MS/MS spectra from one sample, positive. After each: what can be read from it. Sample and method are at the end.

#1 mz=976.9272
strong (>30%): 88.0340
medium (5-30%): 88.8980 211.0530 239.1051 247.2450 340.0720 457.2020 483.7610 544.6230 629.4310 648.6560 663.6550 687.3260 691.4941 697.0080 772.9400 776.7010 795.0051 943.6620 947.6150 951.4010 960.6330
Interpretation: Ion formula probably C62H122NO6+. Some main peaks are unassigned, so the spectrum may be mixed. RT 2756 s.

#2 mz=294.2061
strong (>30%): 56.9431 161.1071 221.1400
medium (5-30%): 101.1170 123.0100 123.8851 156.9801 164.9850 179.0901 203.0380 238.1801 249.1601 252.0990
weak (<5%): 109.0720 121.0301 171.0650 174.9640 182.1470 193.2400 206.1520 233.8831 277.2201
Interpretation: Ion formula probably C17H28NO3+. RT 2751 s.

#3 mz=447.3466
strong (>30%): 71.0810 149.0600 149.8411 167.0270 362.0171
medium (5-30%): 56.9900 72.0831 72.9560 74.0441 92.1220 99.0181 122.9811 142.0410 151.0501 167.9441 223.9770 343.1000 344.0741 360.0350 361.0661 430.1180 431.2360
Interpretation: The ion is C28H47O4+. Some main peaks are unassigned, so the spectrum may be mixed. RT 2752 s.

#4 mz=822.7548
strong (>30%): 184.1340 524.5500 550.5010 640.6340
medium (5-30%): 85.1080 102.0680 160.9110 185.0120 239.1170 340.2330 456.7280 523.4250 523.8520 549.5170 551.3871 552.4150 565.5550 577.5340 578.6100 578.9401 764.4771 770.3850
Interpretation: Ion formula probably C51H100NO6+. RT 2752 s.

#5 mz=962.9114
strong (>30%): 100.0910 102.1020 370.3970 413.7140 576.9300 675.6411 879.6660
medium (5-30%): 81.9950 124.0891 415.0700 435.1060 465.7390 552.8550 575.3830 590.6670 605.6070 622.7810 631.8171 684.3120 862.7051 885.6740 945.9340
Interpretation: Ion formula probably C61H120NO6+. Some main peaks are unassigned, so the spectrum may be mixed. RT 2754 s.

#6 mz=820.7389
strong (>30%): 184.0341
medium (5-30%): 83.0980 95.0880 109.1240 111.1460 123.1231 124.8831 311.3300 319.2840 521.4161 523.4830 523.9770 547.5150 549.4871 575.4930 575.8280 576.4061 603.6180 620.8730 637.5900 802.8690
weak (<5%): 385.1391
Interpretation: Ion formula probably C51H98NO6+. Some main peaks are unassigned, so the spectrum may be mixed. RT 2749 s.

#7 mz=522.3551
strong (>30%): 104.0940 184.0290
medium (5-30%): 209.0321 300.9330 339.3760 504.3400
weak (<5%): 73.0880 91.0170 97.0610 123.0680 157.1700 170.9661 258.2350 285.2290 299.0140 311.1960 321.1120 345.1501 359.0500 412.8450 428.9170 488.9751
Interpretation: Ion formula probably C26H53NO7P+. A better scan would help confirm this. RT 2749 s.

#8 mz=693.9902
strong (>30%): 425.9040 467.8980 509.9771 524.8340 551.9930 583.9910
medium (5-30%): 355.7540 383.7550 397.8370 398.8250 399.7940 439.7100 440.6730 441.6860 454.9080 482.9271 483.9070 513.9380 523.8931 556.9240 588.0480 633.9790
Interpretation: Likely inorganic or metal-containing ion. RT 2752 s.

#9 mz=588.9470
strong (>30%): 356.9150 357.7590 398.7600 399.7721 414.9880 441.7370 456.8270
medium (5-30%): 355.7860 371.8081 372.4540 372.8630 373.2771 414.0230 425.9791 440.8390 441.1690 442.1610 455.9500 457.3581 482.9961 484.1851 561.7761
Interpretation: Likely inorganic or metal-containing ion. RT 2757 s.

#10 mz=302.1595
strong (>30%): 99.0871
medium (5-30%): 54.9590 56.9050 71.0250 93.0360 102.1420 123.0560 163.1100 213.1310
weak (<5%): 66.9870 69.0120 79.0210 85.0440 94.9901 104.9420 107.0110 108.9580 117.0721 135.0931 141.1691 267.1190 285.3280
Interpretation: The ion is C14H24NO6+. A better scan would help confirm this. Some main peaks are unassigned, so the spectrum may be mixed. RT 2756 s.

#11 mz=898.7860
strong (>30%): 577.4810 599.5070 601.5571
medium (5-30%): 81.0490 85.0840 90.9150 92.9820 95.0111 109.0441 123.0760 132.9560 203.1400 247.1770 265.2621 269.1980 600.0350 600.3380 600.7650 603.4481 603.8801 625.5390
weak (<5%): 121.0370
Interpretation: Ion formula probably C57H104NO6+. RT 2751 s.

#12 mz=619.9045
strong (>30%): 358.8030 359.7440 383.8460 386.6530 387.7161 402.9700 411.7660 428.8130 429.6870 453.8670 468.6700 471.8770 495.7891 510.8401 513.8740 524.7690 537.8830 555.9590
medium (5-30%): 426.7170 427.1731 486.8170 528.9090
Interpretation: Likely inorganic or metal-containing ion. RT 2756 s.

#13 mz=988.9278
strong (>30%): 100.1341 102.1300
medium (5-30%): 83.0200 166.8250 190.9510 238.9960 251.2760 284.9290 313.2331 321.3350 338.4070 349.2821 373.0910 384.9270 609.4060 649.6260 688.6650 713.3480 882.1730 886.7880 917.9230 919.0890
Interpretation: Ion formula probably C63H122NO6+. Some main peaks are unassigned, so the spectrum may be mixed. RT 2756 s.

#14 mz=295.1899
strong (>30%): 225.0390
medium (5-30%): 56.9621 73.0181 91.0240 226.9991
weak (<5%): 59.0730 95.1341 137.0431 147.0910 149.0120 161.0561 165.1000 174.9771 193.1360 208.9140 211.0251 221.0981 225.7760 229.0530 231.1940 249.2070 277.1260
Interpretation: Likely siloxane background ion. A better scan would help confirm this. RT 2757 s.

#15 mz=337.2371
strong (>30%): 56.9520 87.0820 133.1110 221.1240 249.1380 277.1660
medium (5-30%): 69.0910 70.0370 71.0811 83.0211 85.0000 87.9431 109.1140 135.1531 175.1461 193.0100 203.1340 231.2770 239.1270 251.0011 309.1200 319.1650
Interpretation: Ion formula probably C20H33O4+. Some main peaks are unassigned, so the spectrum may be mixed. RT 2752 s.

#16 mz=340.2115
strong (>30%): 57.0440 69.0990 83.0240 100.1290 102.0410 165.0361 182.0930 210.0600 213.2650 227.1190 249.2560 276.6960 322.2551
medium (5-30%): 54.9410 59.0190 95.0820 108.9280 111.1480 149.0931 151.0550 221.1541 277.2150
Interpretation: No formula scored well. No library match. RT 2751 s.

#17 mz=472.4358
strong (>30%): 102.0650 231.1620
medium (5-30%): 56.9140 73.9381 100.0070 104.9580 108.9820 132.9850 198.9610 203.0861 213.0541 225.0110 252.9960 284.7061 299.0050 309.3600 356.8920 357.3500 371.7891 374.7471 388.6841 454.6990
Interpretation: Ion formula probably C28H58NO4+. Some main peaks are unassigned, so the spectrum may be mixed. RT 2754 s.

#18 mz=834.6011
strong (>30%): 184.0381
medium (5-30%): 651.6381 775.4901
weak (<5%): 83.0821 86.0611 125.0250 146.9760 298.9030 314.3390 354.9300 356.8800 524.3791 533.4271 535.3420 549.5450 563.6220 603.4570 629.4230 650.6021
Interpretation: Ion formula probably C48H85NO8P+. RT 2754 s.
Annotated peaks: 184.0381 C11H6NO2+

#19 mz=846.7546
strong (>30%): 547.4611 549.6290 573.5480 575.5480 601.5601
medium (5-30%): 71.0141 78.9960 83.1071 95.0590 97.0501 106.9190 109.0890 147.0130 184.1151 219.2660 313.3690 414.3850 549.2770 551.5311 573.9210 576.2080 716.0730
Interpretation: The ion is C53H100NO6+. RT 2756 s.

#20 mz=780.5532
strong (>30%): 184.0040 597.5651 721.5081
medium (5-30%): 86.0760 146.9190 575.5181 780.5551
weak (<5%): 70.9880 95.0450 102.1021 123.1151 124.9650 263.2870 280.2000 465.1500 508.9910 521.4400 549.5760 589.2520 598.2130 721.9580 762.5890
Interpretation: Ion formula probably C44H79NO8P+. A better scan would help confirm this. RT 2752 s.

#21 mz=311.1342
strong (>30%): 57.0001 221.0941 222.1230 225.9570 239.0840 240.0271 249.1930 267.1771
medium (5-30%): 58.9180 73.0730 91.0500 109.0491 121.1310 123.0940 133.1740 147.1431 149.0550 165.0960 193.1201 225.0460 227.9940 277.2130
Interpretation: Likely siloxane background ion. A better scan would help confirm this. RT 2756 s.

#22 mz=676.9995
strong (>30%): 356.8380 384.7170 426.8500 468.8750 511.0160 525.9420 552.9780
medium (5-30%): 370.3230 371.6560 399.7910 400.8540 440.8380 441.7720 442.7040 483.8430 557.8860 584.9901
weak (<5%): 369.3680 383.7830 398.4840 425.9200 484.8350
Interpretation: Likely inorganic or metal-containing ion. RT 2757 s.

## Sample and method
Source: Homo sapiens
Acquired on: Orbitrap Eclipse
Sample: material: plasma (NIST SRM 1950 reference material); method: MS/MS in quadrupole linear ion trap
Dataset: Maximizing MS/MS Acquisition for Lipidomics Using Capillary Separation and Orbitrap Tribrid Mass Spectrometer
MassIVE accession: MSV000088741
